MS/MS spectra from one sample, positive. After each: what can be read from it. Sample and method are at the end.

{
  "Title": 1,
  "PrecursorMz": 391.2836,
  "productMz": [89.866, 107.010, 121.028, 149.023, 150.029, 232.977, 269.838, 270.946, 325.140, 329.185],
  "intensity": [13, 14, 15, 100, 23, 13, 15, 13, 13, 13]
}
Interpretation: Ion C24H39O4+, likely [M+H]+ of C24H38O4; structure open. Some main peaks are unassigned, so the spectrum may be mixed. Observed at 2.2 min.

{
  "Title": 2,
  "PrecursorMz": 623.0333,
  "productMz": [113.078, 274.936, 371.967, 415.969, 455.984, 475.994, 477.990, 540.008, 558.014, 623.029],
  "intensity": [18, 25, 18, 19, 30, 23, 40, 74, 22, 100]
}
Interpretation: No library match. Formula: undetermined. Observed at 6.4 min.

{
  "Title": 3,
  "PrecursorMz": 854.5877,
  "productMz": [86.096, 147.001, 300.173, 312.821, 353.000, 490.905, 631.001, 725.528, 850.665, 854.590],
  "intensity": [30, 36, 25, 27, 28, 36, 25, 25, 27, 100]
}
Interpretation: Best ion formula, uncertain: C45H86NNaO10P+. This ion alone may not settle the call. Observed at 6.7 min.

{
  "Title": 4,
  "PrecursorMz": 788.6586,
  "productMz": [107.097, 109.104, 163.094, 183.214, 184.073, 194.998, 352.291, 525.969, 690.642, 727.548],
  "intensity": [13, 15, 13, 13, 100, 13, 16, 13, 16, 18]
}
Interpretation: Best ion formula, uncertain: C44H91N3O6P+. A better scan would help confirm this. Observed at 7.4 min.

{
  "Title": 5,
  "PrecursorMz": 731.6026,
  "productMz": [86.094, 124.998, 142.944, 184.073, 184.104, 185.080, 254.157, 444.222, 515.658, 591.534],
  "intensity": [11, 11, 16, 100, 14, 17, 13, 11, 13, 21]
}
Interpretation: Best ion formula, uncertain: C41H84N2O6P+. Observed at 7.6 min.

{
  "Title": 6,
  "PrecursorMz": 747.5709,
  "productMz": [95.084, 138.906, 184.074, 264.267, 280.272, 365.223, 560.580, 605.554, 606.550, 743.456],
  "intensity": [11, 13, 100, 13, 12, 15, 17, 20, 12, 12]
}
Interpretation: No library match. Formula: undetermined. Neutral losses: C2H8NO4P to 606.550. Observed at 7.7 min.

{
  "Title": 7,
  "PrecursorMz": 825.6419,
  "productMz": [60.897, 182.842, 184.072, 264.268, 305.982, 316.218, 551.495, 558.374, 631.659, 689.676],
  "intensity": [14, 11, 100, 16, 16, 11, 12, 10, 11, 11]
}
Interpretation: Best ion formula, uncertain: C47H90N2O7P+. A better scan would help confirm this. Observed at 9.3 min.
Fragment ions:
m/z 184.072 C5H15NO4P+
m/z 264.268 C18H34N+

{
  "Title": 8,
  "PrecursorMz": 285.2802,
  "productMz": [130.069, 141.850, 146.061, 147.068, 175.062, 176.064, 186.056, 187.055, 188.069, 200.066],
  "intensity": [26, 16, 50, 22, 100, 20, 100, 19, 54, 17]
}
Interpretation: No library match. Formula: undetermined. Observed at 9.7 min.

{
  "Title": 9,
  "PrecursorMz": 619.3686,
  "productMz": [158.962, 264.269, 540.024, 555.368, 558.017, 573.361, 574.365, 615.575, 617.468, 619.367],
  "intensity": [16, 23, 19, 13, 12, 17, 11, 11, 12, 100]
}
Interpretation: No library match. Formula: undetermined. Neutral losses: CH2O2 to 573.361. Observed at 12.2 min.

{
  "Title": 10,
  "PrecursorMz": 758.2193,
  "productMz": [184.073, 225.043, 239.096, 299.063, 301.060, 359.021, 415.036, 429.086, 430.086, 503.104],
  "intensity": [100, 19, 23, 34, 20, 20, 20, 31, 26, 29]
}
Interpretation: Likely siloxane background ion. A better scan would help confirm this. Observed at 12.5 min.

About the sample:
Mass spectrometer: maXis
Sample metadata: run type: blank
Dataset: CF Strains ASM Media
